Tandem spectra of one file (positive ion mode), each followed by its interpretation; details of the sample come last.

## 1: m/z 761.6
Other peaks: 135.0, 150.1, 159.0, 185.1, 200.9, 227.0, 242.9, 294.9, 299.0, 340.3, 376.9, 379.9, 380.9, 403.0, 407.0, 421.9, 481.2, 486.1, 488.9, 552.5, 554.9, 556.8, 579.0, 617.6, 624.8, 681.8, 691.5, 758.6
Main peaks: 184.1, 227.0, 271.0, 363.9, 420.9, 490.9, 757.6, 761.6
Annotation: Ion formula probably C42H83NO8P+. What was isolated is the M+1 isotope of that ion. tR 727 s.

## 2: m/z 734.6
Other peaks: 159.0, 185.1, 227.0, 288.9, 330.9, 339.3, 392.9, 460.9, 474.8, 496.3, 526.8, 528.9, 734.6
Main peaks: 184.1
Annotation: Tentatively the lipid PC 32:0 (C40H80NO8P, [M+H]+). Confidence 0.52. tR 793 s.

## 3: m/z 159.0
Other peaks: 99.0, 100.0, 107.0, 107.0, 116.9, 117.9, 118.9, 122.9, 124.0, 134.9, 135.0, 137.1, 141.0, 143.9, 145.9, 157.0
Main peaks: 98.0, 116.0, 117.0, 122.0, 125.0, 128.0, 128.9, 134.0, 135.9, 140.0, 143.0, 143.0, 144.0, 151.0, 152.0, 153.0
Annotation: Reads as inorganic or metal-containing ion. Confidence 0.65. tR 825 s.

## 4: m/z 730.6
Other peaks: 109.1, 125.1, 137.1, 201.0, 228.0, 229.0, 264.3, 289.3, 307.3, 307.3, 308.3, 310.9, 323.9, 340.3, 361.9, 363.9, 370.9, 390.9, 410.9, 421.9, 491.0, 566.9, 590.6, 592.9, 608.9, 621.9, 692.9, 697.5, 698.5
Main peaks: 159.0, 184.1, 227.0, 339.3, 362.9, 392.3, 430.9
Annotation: Ion formula probably C41H81NO7P+. tR 786 s.

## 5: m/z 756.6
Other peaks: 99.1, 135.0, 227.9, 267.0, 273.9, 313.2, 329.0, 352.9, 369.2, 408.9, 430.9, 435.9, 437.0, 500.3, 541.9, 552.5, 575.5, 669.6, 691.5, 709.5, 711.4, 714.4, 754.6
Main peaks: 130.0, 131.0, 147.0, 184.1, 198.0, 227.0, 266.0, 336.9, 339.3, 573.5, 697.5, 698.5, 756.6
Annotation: Probably PC 34:3, C42H79NO8P, as [M]+. tR 715 s.

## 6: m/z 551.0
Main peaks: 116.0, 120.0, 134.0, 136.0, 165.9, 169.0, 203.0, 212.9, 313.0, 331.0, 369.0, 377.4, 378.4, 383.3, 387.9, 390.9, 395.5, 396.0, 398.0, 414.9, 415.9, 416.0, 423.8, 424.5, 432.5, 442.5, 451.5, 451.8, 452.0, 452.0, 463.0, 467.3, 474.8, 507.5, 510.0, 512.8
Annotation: Reads as inorganic or metal-containing ion. Confidence 0.65. tR 833 s.

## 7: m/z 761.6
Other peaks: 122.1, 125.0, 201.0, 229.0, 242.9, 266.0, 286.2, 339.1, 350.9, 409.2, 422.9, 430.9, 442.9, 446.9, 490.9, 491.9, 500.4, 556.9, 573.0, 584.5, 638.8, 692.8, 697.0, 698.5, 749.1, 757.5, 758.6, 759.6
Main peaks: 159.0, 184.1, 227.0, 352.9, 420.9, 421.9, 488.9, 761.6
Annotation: Ion formula probably C42H83NO8P+. What was isolated is the M+1 isotope of that ion. tR 692 s.

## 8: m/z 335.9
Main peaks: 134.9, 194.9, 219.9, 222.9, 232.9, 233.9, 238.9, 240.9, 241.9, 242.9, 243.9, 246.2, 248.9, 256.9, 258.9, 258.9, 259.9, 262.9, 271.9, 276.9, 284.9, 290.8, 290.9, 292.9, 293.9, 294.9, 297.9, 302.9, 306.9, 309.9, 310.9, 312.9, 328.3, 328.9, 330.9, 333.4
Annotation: Reads as inorganic or metal-containing ion. Confidence 0.65. tR 806 s.

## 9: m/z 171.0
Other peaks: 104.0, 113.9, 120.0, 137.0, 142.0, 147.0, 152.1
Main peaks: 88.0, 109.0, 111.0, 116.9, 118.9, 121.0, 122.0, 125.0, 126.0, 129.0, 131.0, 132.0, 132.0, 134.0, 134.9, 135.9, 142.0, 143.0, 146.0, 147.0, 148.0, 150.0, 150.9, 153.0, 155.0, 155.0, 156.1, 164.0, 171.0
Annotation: Reads as inorganic or metal-containing ion. Confidence 0.65. tR 825 s.

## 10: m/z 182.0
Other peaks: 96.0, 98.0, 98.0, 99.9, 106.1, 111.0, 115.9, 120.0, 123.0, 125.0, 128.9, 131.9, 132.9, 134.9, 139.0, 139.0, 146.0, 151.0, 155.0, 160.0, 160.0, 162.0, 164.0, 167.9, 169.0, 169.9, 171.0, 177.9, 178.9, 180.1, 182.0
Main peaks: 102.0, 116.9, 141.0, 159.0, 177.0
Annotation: Reads as inorganic or metal-containing ion. Confidence 0.65. tR 811 s.

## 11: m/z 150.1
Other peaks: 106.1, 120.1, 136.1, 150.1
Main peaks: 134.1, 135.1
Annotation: Ion formula probably C10H16N+. This scan alone may not settle the call. Confidence 0.70. tR 819 s.

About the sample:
Sample origin: Homo sapiens
Instrument: maXis
Preparation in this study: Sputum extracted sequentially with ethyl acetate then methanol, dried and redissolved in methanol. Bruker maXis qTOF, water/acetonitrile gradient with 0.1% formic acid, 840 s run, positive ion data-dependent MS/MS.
Run details: extract: ethyl acetate then methanol; material: sputum; method: Bruker maXis qTOF, positive mode, LC-MS/MS; clinical group: cystic fibrosis
Title: CF Sputum Samples Exacerbation Longitudinal
Accession: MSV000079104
